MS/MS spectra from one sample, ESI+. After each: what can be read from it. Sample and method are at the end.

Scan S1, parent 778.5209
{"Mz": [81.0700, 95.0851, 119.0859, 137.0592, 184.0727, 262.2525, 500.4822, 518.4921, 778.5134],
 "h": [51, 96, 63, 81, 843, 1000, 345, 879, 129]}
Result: Low-mass fragments fit 119.0859 C9H11+, 81.0700 C6H9+. Formula: undetermined. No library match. RT 17.2 min.

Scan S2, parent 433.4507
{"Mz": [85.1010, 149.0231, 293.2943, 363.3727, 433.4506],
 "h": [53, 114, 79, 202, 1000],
 "ann": ["C6H13+", "", "C19H37N2+", "C24H47N2+", "C29H57N2+ (precursor)"]}
Result: [M]+ of C29H57N2; a weak lead is 1-decyl-3-pentyl-2-undecylimidazol-3-ium, CCCCCCCCCCCc1n(CCCCCCCCCC)cc[n+]1CCCCC or something close to it. RT 19.7 min.
Structure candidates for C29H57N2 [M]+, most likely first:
- 1-decyl-3-pentyl-2-undecylimidazol-3-ium, CCCCCCCCCCCc1n(CCCCCCCCCC)cc[n+]1CCCCC: 0.33
- something else: 0.67

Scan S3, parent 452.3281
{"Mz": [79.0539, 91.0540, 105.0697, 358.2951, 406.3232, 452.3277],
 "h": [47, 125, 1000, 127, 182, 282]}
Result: Neutral losses: CH2O2 to 406.3232. Low-mass fragments fit 105.0697 C8H9+, 91.0540 C7H7+. Formula: undetermined. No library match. RT 20.0 min.

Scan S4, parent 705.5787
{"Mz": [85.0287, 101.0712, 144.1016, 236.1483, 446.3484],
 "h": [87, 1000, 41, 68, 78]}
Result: Low-mass fragments fit 101.0712 C4H9N2O+, 85.0287 C4H5O2+. Candidate ion formulas, none certain: C42H77N2O6+ (score 0.15, explains 100%). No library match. RT 22.6 min.

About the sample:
Sample origin: Orbicella faveolata
Acquired on: impact II
Preparation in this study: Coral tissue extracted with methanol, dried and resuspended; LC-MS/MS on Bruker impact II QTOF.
Setting: Sand
Treatment: placebo
Time: Summer
Health: healthy (SCTLD absent)
Material: coral tissue extract
Dataset: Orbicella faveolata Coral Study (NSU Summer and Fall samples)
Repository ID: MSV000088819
